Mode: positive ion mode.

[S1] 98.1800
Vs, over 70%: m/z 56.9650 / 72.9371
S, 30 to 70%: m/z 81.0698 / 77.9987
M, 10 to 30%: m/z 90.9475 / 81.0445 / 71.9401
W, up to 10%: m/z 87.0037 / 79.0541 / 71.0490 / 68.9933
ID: Unassigned. Retention 70 s.

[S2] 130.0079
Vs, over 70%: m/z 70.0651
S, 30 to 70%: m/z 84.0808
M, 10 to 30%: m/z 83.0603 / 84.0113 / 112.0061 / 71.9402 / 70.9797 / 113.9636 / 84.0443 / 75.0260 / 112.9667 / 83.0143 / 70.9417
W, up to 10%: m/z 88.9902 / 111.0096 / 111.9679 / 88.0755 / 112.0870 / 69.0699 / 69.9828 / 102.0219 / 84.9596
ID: Unknown. Retention 71 s.

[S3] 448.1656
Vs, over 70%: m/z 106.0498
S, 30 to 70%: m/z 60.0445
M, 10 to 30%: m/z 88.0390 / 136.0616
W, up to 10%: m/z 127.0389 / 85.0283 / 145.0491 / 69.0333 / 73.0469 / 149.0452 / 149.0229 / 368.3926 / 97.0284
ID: Fragments with one fitting formula: 136.0616 C5H6N5+, 127.0389 C6H7O3+, 106.0498 C3H8NO3+, 88.0390 C3H6NO2+, 85.0283 C4H5O2+, 60.0445 C2H6NO+. Retention 80 s.

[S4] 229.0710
Vs, over 70%: m/z 85.0283 [C4H5O2+ (C6H8O4 lost)]
S, 30 to 70%: m/z 69.0334 [C4H5O+ (C6H8O5 lost)] / 97.0283 [C5H5O2+ (C5H8O4 lost)]
M, 10 to 30%: m/z 127.0387 [C6H7O3+ (C4H6O3 lost)] / 124.0390 / 174.9681 / 198.9686 / 151.0385 [C8H7O3+ (C2H6O3 lost)] / 99.0437 [C5H7O2+ (C5H6O4 lost)] / 216.9790 / 186.9686 / 87.0438 [C4H7O2+ (C6H6O4 lost)] / 57.0334 [C3H5O+ (C7H8O5 lost)] / 142.0858 / 111.0440 [C6H7O2+ (C4H6O4 lost)]
W, up to 10%: m/z 73.0281 [C3H5O2+ (C7H8O4 lost)] / 157.0494 [C7H9O4+ (C3H4O2 lost)] / 149.0595 [C9H9O2+ (CH4O4 lost)] / 109.0283 [C6H5O2+ (C4H8O4 lost)] / 81.0332 [C5H5O+ (C5H8O5 lost)] / 81.0694 [C6H9+ (C4H4O6 lost)] / 115.0390 [C5H7O3+ (C5H6O3 lost)]
ID: Tentative composition C10H13O6+. This spectrum alone may not be enough to confirm it. (p = 0.72). Retention 82 s.

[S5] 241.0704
Vs, over 70%: m/z 61.0398
S, 30 to 70%: m/z 97.0286 [C5H5O2+ (C6H8O4 lost)] / 85.0281 [C4H5O2+ (C7H8O4 lost)] / 109.0284 [C6H5O2+ (C5H8O4 lost)] / 200.2004 / 81.0333 [C5H5O+ (C6H8O5 lost)]
M, 10 to 30%: m/z 130.0497 / 191.0395 / 127.0388 [C6H7O3+ (C5H6O3 lost)] / 69.0335 [C4H5O+ (C7H8O5 lost)] / 73.0283 [C3H5O2+ (C8H8O4 lost)] / 99.0439 [C5H7O2+ (C6H6O4 lost)] / 195.0654 [C10H11O4+ (CH2O2 lost)] / 200.0435 / 186.9679
W, up to 10%: m/z 87.0439 [C4H7O2+ (C7H6O4 lost)] / 194.0794 / 146.0229 / 155.0285 / 205.0704 / 149.0230 [C8H5O3+ (C3H8O3 lost)] / 170.0327
ID: Tentative composition C11H13O6+. (p = 0.84). Retention 83 s.

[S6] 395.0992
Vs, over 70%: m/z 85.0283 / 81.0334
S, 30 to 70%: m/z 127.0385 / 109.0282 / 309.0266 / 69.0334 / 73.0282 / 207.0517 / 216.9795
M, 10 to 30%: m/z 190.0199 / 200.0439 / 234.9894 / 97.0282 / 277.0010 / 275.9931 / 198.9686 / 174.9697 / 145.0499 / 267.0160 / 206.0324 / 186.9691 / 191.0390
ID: Fragments with one fitting formula: 109.0282 C6H5O2+, 97.0282 C5H5O2+, 85.0283 C4H5O2+, 81.0334 C5H5O+, 73.0282 C3H5O2+, 69.0334 C4H5O+. Retention 83 s.

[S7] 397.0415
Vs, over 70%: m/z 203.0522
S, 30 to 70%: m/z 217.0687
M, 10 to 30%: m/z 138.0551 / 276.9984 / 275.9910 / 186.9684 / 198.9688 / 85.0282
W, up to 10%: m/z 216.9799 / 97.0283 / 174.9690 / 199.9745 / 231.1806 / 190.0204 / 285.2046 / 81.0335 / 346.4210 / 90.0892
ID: Fragments with one fitting formula: 138.0551 C7H8NO2+, 97.0283 C5H5O2+, 85.0282 C4H5O2+, 81.0335 C5H5O+. Retention 91 s.

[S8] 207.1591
Vs, over 70%: m/z 73.0647 [C4H9O+ (C6H14O3 lost)]
S, 30 to 70%: m/z 59.0494 [C3H7O+ (C7H16O3 lost)] / 125.0232 / 116.9632
M, 10 to 30%: m/z 101.0597 [C5H9O2+ (C5H14O2 lost)] / 69.0333 [C4H5O+ (C6H18O3 lost)] / 84.9594 / 85.0281 [C4H5O2+ (C6H18O2 lost)] / 97.0282 / 160.9892 / 69.0698 [C5H9+ (C5H14O4 lost)] / 83.0489 [C5H7O+ (C5H16O3 lost)]
W, up to 10%: m/z 136.0615 / 171.9453 / 155.0704 / 57.0699 [C4H9+ (C6H14O4 lost)] / 109.0280 / 127.0386 / 189.1628 / 158.9739 / 72.9370 / 81.0332 [C5H5O+ (C5H18O3 lost)]
ID: C10H23O4+; most likely C10H22O4 as [M+H]+. No structure assigned. (p = 0.81). Retention 92 s.
Possible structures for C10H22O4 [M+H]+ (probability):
  COCC(C)OCC(C)OCC(C)O, p=10%
  other, p=90%

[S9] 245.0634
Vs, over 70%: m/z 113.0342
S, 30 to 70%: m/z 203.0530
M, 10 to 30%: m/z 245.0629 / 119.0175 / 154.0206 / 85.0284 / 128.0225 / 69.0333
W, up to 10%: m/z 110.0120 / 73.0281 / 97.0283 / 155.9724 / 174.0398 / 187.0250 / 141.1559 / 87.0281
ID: Tentative composition C8H14NaO7+. This ion alone may not settle the call. Some main peaks are unassigned, so the spectrum may be mixed. Retention 93 s.

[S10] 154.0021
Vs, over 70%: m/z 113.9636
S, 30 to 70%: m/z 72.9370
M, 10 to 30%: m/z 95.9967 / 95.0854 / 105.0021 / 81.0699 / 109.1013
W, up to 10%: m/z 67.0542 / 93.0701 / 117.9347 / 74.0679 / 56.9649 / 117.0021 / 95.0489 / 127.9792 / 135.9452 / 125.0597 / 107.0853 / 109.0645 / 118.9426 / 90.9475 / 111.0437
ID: Not annotated. Retention 96 s.

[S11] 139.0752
Vs, over 70%: m/z 112.0392 / 93.0697 [C7H9+ (CH2O2 lost)] / 111.0438 [C6H7O2+ (C2H4 lost)]
S, 30 to 70%: m/z 83.0490 [C5H7O+ (C3H4O lost)] / 122.0235 / 139.0755 [precursor] / 121.1008
M, 10 to 30%: m/z 95.0489 [C6H7O+ (C2H4O lost)] / 98.9612 / 93.0334 [C6H5O+ (C2H6O lost)] / 56.9650 / 121.0282 / 95.0854 [C7H11+ (CO2 lost)] / 91.0541 [C7H7+ (CH4O2 lost)] / 69.0335 [C4H5O+ (C4H6O lost)] / 69.0699 [C5H9+ (C3H2O2 lost)] / 84.9594 / 65.0387 [C5H5+ (C3H6O2 lost)] / 81.0697 [C6H9+ (C2H2O2 lost)] / 97.0649 [C6H9O+ (C2H2O lost)] / 111.0800 [C7H11O+ (CO lost)] / 121.0645 [C8H9O+ (H2O lost)]
ID: Ion formula C8H11O2+; adduct and structure open. (p = 1.00). Retention 98 s.

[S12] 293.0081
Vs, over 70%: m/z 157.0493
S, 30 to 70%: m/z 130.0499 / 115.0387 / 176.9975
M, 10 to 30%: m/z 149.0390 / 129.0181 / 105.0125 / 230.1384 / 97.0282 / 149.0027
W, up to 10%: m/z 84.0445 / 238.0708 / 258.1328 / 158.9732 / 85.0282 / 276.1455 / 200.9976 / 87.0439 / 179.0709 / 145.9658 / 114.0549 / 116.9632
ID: Fragments with one fitting formula: 157.0493 C7H9O4+, 130.0499 C5H8NO3+, 129.0181 C5H5O4+, 115.0387 C5H7O3+, 97.0282 C5H5O2+, 85.0282 C4H5O2+, 84.0445 C4H6NO+. Ranked ion formulas (unconfirmed): C8H11N2O6P2+, score 0.10. Retention 100 s.

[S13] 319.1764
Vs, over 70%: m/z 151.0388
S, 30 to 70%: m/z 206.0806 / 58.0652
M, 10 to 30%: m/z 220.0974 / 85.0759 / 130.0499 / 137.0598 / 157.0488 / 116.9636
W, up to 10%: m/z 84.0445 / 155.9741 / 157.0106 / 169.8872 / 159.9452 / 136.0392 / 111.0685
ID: Ranked ion formulas (unconfirmed): C16H23N4O3+, score 0.58. Top candidate: [M+H]+ of C16H22N4O3. Under C16H23N4O3+: fragment formulas: 220.0974 C12H14NO3+, 206.0806 C11H12NO3+, 151.0388 C8H7O3+, 137.0598 C8H9O2+, 136.0392 C7H6NO2+, 130.0499 C5H8NO3+, 85.0759 C4H9N2+, 84.0445 C4H6NO+, 58.0652 C3H8N+. Retention 100 s.

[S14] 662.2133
Vs, over 70%: m/z 83.0490 [C5H7O+] / 171.0653 [C8H11O4+] / 85.0284 [C4H5O2+] / 111.0438 [C6H7O2+]
S, 30 to 70%: m/z 71.0128 [C3H3O2+] / 259.0823 / 157.0497 [C7H9O4+] / 241.0713 [C11H13O6+]
M, 10 to 30%: m/z 97.0283 [C5H5O2+] / 141.0184 [C6H5O4+] / 127.0388 [C6H7O3+] / 97.0649 [C6H9O+] / 143.0699 [C7H11O3+] / 125.0599 [C7H9O2+] / 95.0490 [C6H7O+] / 129.0545 [C6H9O3+] / 71.0491 [C4H7O+] / 69.0335 [C4H5O+]
W, up to 10%: m/z 67.0542 [C5H7+] / 305.0864 [C12H17O9+] / 199.0592 [C9H11O5+] / 139.0388 [C7H7O3+]
ID: C24H40NO20+; most likely C24H36O20 as [M+NH4]+. No structure assigned. (p = 0.90). Retention 101 s.

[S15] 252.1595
Vs, over 70%: m/z 120.0568 [C8H8O+•]
S, 30 to 70%: m/z 149.0232 / 252.1594 [precursor]
M, 10 to 30%: m/z 207.0652 / 192.1015 [C11H14NO2+ (C3H8O lost)] / 194.1175 [C11H16NO2+ (C3H6O lost)] / 163.0752 [C10H11O2+ (C4H11NO lost)] / 151.0755 [C9H11O2+ (C5H11NO lost)] / 143.9503 / 137.0597 [C8H9O2+ (C6H13NO lost)] / 234.1121 / 101.0595 [C5H9O2+ (C9H13NO lost)] / 116.0703 [C5H10NO2+ (C9H12O lost)] / 116.9632 / 187.9399 / 161.9612 / 59.0492 [C3H7O+ (C11H15NO2 lost)]
W, up to 10%: m/z 98.0600 [C5H8NO+ (C9H14O2 lost)] / 87.0439 [C4H7O2+ (C10H15NO lost)] / 206.9588 / 139.0388 [C7H7O3+ (C7H15N lost)] / 121.0286 [C7H5O2+ (C7H17NO lost)]
ID: Tentative composition C14H22NO3+. (p = 0.58). Retention 101 s.

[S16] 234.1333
Vs, over 70%: m/z 217.1069 [C10H17O5+ (NH3 lost)]
S, 30 to 70%: m/z 173.0805 [C8H13O4+ (C2H7NO lost)] / 129.0180 / 155.0699 [C8H11O3+ (C2H9NO2 lost)]
M, 10 to 30%: m/z 139.0025 / 111.0075 [C5H3O3+ (C5H17NO2 lost)] / 111.0440 [C6H7O2+ (C4H13NO3 lost)] / 193.9292 / 130.0495 / 189.0211 / 199.0970 [C10H15O4+ (H2O + NH3 lost)] / 151.0754 [C9H11O2+ (CH9NO3 lost)] / 181.0862 [C10H13O3+ (2 H2O + NH3 lost)]
W, up to 10%: m/z 69.0698 [C5H9+ (C5H11NO5 lost)] / 163.0753 [C10H11O2+ (H9NO3 lost)] / 116.9629 / 218.1105 / 101.0597 [C5H9O2+ (C5H11NO3 lost)] / 217.1954 / 135.0804 [C9H11O+ (CH9NO4 lost)] / 207.0322 / 83.0491 [C5H7O+ (C5H13NO4 lost)]
ID: Tentatively Lactone G (AA-DEG), O=C1CCCCC(=O)OCCOCCO1 or a related isomer (C10H16O5, [M+NH4]+). (p = 0.59). Retention 104 s.
Possible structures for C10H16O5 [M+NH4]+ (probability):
  Lactone G (AA-DEG), O=C1CCCCC(=O)OCCOCCO1, p=43%
  other, p=57%

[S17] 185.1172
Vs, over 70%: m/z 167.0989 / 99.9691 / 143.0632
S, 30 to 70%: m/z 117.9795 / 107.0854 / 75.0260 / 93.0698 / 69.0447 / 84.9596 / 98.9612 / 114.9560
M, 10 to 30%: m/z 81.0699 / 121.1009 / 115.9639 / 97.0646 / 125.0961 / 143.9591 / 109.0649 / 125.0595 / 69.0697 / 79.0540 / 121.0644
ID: Losses from the precursor: C2H4O2 to 125.0961, CH2O2 + H2O to 121.1009. Fragments with one fitting formula: 125.0961 C8H13O+, 125.0595 C7H9O2+, 121.1009 C9H13+, 109.0649 C7H9O+, 107.0854 C8H11+, 97.0646 C6H9O+, 93.0698 C7H9+, 81.0699 C6H9+, 79.0540 C6H7+, 69.0697 C5H9+. Retention 105 s.

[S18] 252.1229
Vs, over 70%: m/z 149.0234 [C8H5O3+ (C5H13NO lost)] / 120.0568 [C8H8O+•]
S, 30 to 70%: m/z 181.0858 [C10H13O3+ (C3H5NO lost)] / 151.0753 [C9H11O2+ (C4H7NO2 lost)] / 163.0750 [C10H11O2+ (C3H7NO2 lost)] / 199.0964 [C10H15O4+ (C3H3N lost)] / 59.0491 [C3H7O+ (C10H11NO3 lost)] / 61.0397
M, 10 to 30%: m/z 135.0805 [C9H11O+ (C4H7NO3 lost)] / 101.0595 [C5H9O2+ (C8H9NO2 lost)] / 111.0437 [C6H7O2+ (C7H11NO2 lost)] / 197.0806 [C10H13O4+ (C3H5N lost)] / 153.0545 [C8H9O3+ (C5H9NO lost)] / 137.0597 [C8H9O2+ (C5H9NO2 lost)] / 121.0600 / 87.0441 [C4H7O2+ (C9H11NO2 lost)] / 180.0004 / 252.1237 [precursor] / 211.9171 / 105.0698 [C8H9+ (C5H9NO4 lost)] / 199.0603 / 95.0854 [C7H11+ (C6H7NO4 lost)]
ID: Tentative composition C13H18NO4+. (p = 0.84). Retention 106 s.

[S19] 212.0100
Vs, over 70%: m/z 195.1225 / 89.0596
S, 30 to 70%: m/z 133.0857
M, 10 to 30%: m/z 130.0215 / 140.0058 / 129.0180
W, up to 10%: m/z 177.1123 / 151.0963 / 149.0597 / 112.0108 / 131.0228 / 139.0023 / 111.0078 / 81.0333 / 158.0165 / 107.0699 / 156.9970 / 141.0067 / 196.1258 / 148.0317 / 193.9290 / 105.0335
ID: Not annotated. Retention 109 s.

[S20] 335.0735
Vs, over 70%: m/z 98.9841 [H4O4P+]
S, 30 to 70%: m/z 137.0598 [C8H9O2+ (CH11O9P lost)]
M, 10 to 30%: m/z 173.0213 [C3H10O6P+ (C6H10O5 lost)] / 109.0287 [C6H5O2+]
W, up to 10%: m/z 81.0336 [C5H5O+] / 138.0631 / 261.0360 [C6H14O9P+ (C3H6O2 lost)] / 85.0283 [C4H5O2+] / 130.9786 / 173.9619 / 191.0395 / 65.8825 / 77.9575
ID: C9H20O11P+; most likely C9H19O11P as [M+H]+. No structure assigned. (p = 0.79). Retention 114 s.
Possible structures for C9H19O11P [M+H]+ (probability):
  Glycerylphosphoinositol, O=P(O)(OCC(O)CO)OC1C(O)C(O)C(O)C(O)C1O, p=21%
  O=P(O)(OC(CO)CO)OC1C(O)C(O)C(O)C(O)C1O (in silico), p=4%
  other, p=75%

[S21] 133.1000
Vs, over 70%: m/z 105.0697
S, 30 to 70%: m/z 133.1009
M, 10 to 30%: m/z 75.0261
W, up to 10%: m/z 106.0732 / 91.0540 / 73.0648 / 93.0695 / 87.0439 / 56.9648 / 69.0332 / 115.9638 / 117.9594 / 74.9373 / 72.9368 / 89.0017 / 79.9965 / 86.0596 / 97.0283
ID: Losses from the precursor: C2H4 to 105.0697. Fragments with one fitting formula: 105.0697 C8H9+, 93.0695 C7H9+, 91.0540 C7H7+. Retention 114 s.

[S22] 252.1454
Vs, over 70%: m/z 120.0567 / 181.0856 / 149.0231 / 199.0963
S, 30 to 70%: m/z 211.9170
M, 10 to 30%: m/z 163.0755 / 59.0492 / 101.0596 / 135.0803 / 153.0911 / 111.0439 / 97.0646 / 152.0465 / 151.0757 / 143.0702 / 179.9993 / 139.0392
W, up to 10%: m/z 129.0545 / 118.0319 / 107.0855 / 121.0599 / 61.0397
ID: Fragments with one fitting formula: 107.0855 C8H11+, 101.0596 C5H9O2+, 59.0492 C3H7O+. Retention 116 s.

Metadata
Listed for the study as a whole: Bacteria, Fungi
MS platform: Q Exactive Plus
This injection: method: reverse phase LC-MS/MS, Q Exactive Plus; material: wood shavings extract; extract: 50% methanol soak
Dataset: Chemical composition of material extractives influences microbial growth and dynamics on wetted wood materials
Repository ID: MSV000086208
